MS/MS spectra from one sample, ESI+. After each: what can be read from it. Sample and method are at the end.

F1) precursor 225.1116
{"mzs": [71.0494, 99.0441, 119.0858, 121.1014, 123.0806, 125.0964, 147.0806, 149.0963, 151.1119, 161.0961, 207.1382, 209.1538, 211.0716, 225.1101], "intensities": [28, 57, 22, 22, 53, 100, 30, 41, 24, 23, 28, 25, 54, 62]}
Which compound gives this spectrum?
Mass differences fit CH2O2 + H2O to 161.0961, C2H2O3 to 151.1119. Fragments with one fitting formula: 151.1119 C10H15O+, 149.0963 C10H13O+, 125.0964 C8H13O+, 123.0806 C8H11O+, 121.1014 C9H13+, 119.0858 C9H11+, 99.0441 C5H7O2+, 71.0494 C4H7O+. Observed at 1.9 min.

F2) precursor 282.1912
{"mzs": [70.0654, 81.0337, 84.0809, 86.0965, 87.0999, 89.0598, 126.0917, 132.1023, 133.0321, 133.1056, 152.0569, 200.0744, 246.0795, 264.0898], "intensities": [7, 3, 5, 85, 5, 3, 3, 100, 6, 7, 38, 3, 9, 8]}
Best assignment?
Ion formula probably C12H28NO6+. Another ion of the same compound would help confirm this. (p = 0.65). Observed at 0.4 min.
Peak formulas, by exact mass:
m/z 132.1023 C6H14NO2+ (C6H14O4 lost)
m/z 86.0965 C5H12N+ (C7H16O6 lost)
m/z 84.0809 C5H10N+ (C7H18O6 lost)
m/z 70.0654 C4H8N+

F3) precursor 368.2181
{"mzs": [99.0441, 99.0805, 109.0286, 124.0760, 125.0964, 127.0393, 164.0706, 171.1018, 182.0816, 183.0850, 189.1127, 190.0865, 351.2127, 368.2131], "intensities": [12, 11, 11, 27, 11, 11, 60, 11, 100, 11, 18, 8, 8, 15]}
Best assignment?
Formula candidates: C18H30N3O5+, score 0.74. If right, neutral C18H29N3O5, [M+H]+. Under C18H30N3O5+: assigned ions: 190.0865 C11H12NO2+, 189.1127 C9H17O4+, 182.0816 C9H12NO3+, 171.1018 C9H15O3+, 164.0706 C9H10NO2+, 127.0393 C6H7O3+, 125.0964 C8H13O+, 124.0760 C7H10NO+, 109.0286 C6H5O2+, 99.0805 C6H11O+, 99.0441 C5H7O2+. Observed at 2.7 min.

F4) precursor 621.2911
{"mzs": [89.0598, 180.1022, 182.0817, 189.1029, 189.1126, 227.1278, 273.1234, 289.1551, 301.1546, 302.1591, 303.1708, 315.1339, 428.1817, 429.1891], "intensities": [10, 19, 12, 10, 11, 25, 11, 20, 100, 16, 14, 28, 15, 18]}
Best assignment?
Ion C33H41N4O8+, likely [M+H]+ of C33H40N4O8; structure open. Likely class: Tetrapyrroles and derivatives. This scan alone may not settle the call. (p = 0.90). Observed at 4.2 min.
Peak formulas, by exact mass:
m/z 429.1891 C22H27N3O6+•
m/z 428.1817 C22H26N3O6+ (C11H15NO2 lost)
m/z 315.1339 C17H19N2O4+
m/z 303.1708 C17H23N2O3+
m/z 301.1546 C17H21N2O3+
m/z 289.1551 C16H21N2O3+
m/z 273.1234 C15H17N2O3+
m/z 227.1278 C12H19O4+
m/z 189.1126 C9H17O4+
m/z 189.1029 C11H13N2O+
m/z 182.0817 C9H12NO3+
m/z 180.1022 C10H14NO2+

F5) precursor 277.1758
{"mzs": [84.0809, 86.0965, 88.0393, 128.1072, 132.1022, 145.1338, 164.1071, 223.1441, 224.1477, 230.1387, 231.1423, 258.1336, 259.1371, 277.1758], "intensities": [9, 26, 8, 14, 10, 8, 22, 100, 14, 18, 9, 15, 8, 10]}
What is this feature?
Ion C12H25N2O5+, likely [M+H]+ of C12H24N2O5; structure open. (p = 0.85). Observed at 0.3 min.
Peak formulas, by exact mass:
m/z 277.1758 C12H25N2O5+ (precursor)
m/z 230.1387 C11H20NO4+ (CH5NO lost)
m/z 223.1441 C12H19N2O2+ (3 H2O lost)
m/z 164.1071 C10H14NO+ (C2H11NO4 lost)
m/z 145.1338 C7H17N2O+ (C5H8O4 lost)
m/z 132.1022 C6H14NO2+ (C6H11NO3 lost)
m/z 128.1072 C7H14NO+ (C5H11NO4 lost)
m/z 88.0393 C3H6NO2+ (C9H19NO3 lost)
m/z 86.0965 C5H12N+ (C7H13NO5 lost)
m/z 84.0809 C5H10N+ (C7H15NO5 lost)
Structure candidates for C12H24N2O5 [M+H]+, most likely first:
CC(=O)NCCCCCNCC(=O)C(O)C(O)CO (in silico): 0.12
something else: 0.88

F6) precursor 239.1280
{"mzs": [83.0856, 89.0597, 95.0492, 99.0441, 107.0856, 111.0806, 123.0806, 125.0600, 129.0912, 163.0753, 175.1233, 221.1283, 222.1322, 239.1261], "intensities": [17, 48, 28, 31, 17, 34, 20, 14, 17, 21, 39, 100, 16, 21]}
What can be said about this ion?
Mass differences fit C5H8O4 to 107.0856. Fragments with one fitting formula: 129.0912 C7H13O2+, 125.0600 C7H9O2+, 123.0806 C8H11O+, 111.0806 C7H11O+, 107.0856 C8H11+, 99.0441 C5H7O2+, 95.0492 C6H7O+, 89.0597 C4H9O2+, 83.0856 C6H11+. Commonly read as 89.0597 (polyethylene glycol unit), though other structures fit. Observed at 2.2 min.

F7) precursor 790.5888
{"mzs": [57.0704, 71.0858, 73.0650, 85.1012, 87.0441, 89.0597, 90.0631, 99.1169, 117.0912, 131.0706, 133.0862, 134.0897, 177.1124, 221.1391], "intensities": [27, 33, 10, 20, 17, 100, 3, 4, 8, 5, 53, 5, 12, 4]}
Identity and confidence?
Ion C39H84NO14+, likely [M+NH4]+ of C39H80O14; structure open. Likely class: Organooxygen compounds. (p = 0.90). Observed at 6.1 min.
Peak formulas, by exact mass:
m/z 177.1124 C8H17O4+
m/z 133.0862 C6H13O3+
m/z 131.0706 C6H11O3+
m/z 117.0912 C6H13O2+
m/z 89.0597 C4H9O2+
m/z 87.0441 C4H7O2+
m/z 85.1012 C6H13+
m/z 73.0650 C4H9O+
m/z 71.0858 C5H11+
m/z 57.0704 C4H9+
Structure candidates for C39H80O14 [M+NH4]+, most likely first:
CCCCCCCCCCCCCOCCOCCOCCOCCOCCOCCOCCOCCOCCOCCOCCOCCOCCO: 0.26
CC(C)CCCCCCCCCCOCCOCCOCCOCCOCCOCCOCCOCCOCCOCCOCCOCCOCCO: 0.05
something else: 0.69

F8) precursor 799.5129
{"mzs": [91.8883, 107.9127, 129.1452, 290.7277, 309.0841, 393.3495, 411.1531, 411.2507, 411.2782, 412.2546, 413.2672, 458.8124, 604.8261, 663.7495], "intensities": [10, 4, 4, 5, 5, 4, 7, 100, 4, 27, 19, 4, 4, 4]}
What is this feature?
Composition C48H72NaO8+; not identified further. This scan alone may not settle the call. (p = 0.98). Observed at 4.8 min.
Peak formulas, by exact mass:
m/z 413.2672 C24H38NaO4+
m/z 411.2507 C24H36NaO4+

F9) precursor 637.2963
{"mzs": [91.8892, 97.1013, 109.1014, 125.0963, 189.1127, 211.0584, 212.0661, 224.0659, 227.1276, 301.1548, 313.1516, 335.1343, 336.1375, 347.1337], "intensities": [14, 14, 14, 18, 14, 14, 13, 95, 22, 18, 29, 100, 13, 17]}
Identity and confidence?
Fragments with one fitting formula: 125.0963 C8H13O+, 109.1014 C8H13+, 97.1013 C7H13+. Observed at 4.4 min.

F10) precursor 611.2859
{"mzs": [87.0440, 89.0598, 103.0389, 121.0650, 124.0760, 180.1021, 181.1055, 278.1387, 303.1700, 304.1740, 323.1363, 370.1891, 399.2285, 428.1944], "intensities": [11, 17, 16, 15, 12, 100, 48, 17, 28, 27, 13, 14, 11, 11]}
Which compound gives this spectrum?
Ion C33H40N4NaO6+, likely [M+Na]+ of C33H40N4O6; structure open. Likely class: Tetrapyrroles and derivatives. (p = 0.75). Observed at 3.8 min.
Peak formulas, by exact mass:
m/z 428.1944 C24H27N3NaO3+ (C9H13NO3 lost)
m/z 399.2285 C23H31N2O4+
m/z 370.1891 C22H25N3NaO+
m/z 304.1740 C12H27NNaO6+
m/z 303.1700 C17H23N2O3+
m/z 278.1387 C15H20NO4+
m/z 180.1021 C10H14NO2+
m/z 124.0760 C7H10NO+
m/z 121.0650 C8H9O+
m/z 103.0389 C4H7O3+
m/z 87.0440 C4H7O2+
Structure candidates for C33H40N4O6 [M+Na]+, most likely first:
C=CC1=C(C)C(Cc2[nH]c(Cc3[nH]c(CC4NC(=O)C(C)=C4C=C)c(C)c3CCC(=O)O)c(CCC(=O)O)c2C)NC1=O: 0.23
something else: 0.77

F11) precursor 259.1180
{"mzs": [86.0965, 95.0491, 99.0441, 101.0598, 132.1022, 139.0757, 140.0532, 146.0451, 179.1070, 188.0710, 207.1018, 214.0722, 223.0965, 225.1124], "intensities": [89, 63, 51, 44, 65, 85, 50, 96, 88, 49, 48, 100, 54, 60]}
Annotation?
Mass differences fit 2 H2O to 223.0965. Fragments with one fitting formula: 139.0757 C8H11O2+, 101.0598 C5H9O2+, 99.0441 C5H7O2+, 95.0491 C6H7O+, 86.0965 C5H12N+. Commonly read as 86.0965 (leucine or isoleucine immonium), though other structures fit. Observed at 2.1 min.

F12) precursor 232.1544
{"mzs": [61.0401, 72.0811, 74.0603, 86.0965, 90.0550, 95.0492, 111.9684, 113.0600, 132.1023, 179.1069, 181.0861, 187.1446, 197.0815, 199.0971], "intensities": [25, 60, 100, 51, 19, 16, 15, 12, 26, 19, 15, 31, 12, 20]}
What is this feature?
Composition C11H22NO4+; not identified further. Likely class: Carboxylic acids and derivatives. This scan alone may not settle the call. (p = 0.98). Observed at 1.4 min.
Peak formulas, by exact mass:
m/z 179.1069 C11H15O2+ (2 H2O + NH3 lost)
m/z 132.1023 C6H14NO2+ (C5H8O2 lost)
m/z 113.0600 C6H9O2+ (C5H13NO2 lost)
m/z 95.0492 C6H7O+ (C5H15NO3 lost)
m/z 90.0550 C3H8NO2+ (C8H14O2 lost)
m/z 86.0965 C5H12N+ (C6H10O4 lost)
m/z 74.0603 C3H8NO+ (C8H14O3 lost)
m/z 72.0811 C4H10N+ (C7H12O4 lost)

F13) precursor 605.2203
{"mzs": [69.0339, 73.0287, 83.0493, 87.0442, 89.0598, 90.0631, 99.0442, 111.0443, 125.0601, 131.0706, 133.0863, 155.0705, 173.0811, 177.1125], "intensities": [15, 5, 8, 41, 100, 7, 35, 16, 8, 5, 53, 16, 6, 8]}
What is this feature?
[M+Na]+ of C28H38O13; a weak lead is Lyoniresinol 9'-glucoside, COc1cc(C2c3c(cc(OC)c(O)c3OC)CC(CO)C2COC2OC(CO)C(O)C(O)C2O)cc(OC)c1O or something close to it. Likely class: Lignan glycosides. Another ion of the same compound would help confirm this. (p = 0.58). Observed at 2.7 min.
Peak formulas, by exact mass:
m/z 177.1125 C8H17O4+
m/z 173.0811 C8H13O4+
m/z 155.0705 C8H11O3+
m/z 133.0863 C6H13O3+
m/z 131.0706 C6H11O3+
m/z 125.0601 C7H9O2+
m/z 111.0443 C6H7O2+
m/z 99.0442 C5H7O2+
m/z 89.0598 C4H9O2+
m/z 87.0442 C4H7O2+
m/z 83.0493 C5H7O+
m/z 73.0287 C3H5O2+
m/z 69.0339 C4H5O+

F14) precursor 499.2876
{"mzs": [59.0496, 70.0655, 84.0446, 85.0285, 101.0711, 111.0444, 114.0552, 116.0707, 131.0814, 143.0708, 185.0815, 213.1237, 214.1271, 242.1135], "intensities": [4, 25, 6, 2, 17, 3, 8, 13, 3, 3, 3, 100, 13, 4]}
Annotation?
Fragments with one fitting formula: 116.0707 C5H10NO2+, 114.0552 C5H8NO2+, 101.0711 C4H9N2O+, 84.0446 C4H6NO+, 70.0655 C4H8N+. Commonly read as 70.0655 (proline immonium), though other structures fit. Formula candidates: C22H39N6O7+, score 0.22. Observed at 1.5 min.

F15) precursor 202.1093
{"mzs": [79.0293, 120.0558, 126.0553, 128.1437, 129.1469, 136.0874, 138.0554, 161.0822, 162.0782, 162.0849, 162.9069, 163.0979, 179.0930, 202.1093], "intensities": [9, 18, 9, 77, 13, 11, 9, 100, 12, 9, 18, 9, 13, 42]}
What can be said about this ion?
Composition C10H12N5+; not identified further. This scan alone may not settle the call. (p = 0.97). Observed at 6.9 min.
Peak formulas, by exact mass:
m/z 202.1093 C10H12N5+ (precursor)
m/z 163.0979 C8H11N4+ (C2HN lost)
m/z 162.0782 C7H8N5+ (C3H4 lost)
m/z 161.0822 C8H9N4+ (C2H3N lost)
m/z 136.0874 C7H10N3+ (C3H2N2 lost)
m/z 120.0558 C6H6N3+ (C4H6N2 lost)
m/z 79.0293 C4H3N2+ (C6H9N3 lost)

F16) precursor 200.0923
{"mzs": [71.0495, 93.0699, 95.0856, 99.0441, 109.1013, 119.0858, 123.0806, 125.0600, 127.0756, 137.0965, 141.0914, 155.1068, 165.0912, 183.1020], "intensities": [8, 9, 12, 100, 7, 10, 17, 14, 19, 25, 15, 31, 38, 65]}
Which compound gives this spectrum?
Ion formula probably C9H14NO4+. Another ion of the same compound would help confirm this. (p = 0.63). Observed at 1.7 min.
Peak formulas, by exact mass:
m/z 141.0914 C8H13O2+ (CHNO2 lost)
m/z 127.0756 C7H11O2+ (C2H3NO2 lost)
m/z 125.0600 C7H9O2+ (C2H5NO2 lost)
m/z 123.0806 C8H11O+ (CH3NO3 lost)
m/z 109.1013 C8H13+ (CHNO4 lost)
m/z 99.0441 C5H7O2+ (C4H7NO2 lost)
m/z 95.0856 C7H11+ (C2H3NO4 lost)
m/z 93.0699 C7H9+ (C2H5NO4 lost)
m/z 71.0495 C4H7O+ (C5H7NO3 lost)

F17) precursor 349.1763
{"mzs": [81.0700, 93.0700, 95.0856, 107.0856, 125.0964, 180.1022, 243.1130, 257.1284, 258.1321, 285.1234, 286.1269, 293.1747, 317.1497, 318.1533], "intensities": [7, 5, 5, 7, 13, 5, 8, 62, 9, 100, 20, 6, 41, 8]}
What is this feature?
Ion C18H25N2O5+, likely [M+H]+ of C18H24N2O5; structure open. (p = 0.89). Observed at 3.7 min.
Peak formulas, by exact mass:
m/z 317.1497 C17H21N2O4+ (CH4O lost)
m/z 293.1747 C17H25O4+ (CN2O lost)
m/z 285.1234 C16H17N2O3+ (C2H8O2 lost)
m/z 257.1284 C15H17N2O2+ (C3H8O3 lost)
m/z 243.1130 C14H15N2O2+ (C4H10O3 lost)
m/z 180.1022 C10H14NO2+ (C8H11NO3 lost)
m/z 125.0964 C8H13O+
m/z 107.0856 C8H11+
m/z 95.0856 C7H11+
m/z 93.0700 C7H9+
m/z 81.0700 C6H9+

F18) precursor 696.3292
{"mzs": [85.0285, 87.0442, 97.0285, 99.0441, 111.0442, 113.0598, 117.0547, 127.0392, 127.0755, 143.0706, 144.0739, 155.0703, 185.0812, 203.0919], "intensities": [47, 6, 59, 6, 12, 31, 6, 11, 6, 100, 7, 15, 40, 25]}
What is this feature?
Ion C27H54NO19+, likely [M+NH4]+ of C27H50O19; structure open. (p = 0.81). Observed at 0.7 min.
Peak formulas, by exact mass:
m/z 203.0919 C9H15O5+
m/z 185.0812 C9H13O4+
m/z 155.0703 C8H11O3+
m/z 143.0706 C7H11O3+
m/z 127.0755 C7H11O2+
m/z 127.0392 C6H7O3+
m/z 117.0547 C5H9O3+
m/z 113.0598 C6H9O2+
m/z 111.0442 C6H7O2+
m/z 99.0441 C5H7O2+
m/z 97.0285 C5H5O2+
m/z 87.0442 C4H7O2+
m/z 85.0285 C4H5O2+

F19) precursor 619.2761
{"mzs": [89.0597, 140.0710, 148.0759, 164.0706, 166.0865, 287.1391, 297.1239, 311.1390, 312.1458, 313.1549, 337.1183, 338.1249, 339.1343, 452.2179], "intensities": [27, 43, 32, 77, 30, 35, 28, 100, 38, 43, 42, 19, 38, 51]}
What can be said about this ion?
Ion C33H39N4O8+, likely [M+H]+ of C33H38N4O8; structure open. Likely class: Tetrapyrroles and derivatives. (p = 0.77). Observed at 3.3 min.
Peak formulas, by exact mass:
m/z 452.2179 C25H30N3O5+ (C8H9NO3 lost)
m/z 339.1343 C19H19N2O4+
m/z 338.1249 C16H20NO7+
m/z 337.1183 C19H17N2O4+
m/z 313.1549 C18H21N2O3+
m/z 311.1390 C18H19N2O3+
m/z 297.1239 C17H17N2O3+
m/z 287.1391 C16H19N2O3+
m/z 166.0865 C9H12NO2+
m/z 164.0706 C9H10NO2+
m/z 148.0759 C9H10NO+
m/z 140.0710 C7H10NO2+
Structure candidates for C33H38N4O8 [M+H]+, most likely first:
C=CC1=C(C)C(Cc2[nH]c(C3c4[nH]c(CC5NC(=O)C(C)=C5CCO)c(C)c4C(=O)C3C(=O)O)c(CCC(=O)O)c2C)NC1=O (in silico): 0.12
something else: 0.88

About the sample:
Species: Homo sapiens
Acquired on: Q Exactive
Study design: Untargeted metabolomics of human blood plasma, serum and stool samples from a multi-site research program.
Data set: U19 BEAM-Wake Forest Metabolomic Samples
Tags: Serum, Plasma, Fecal
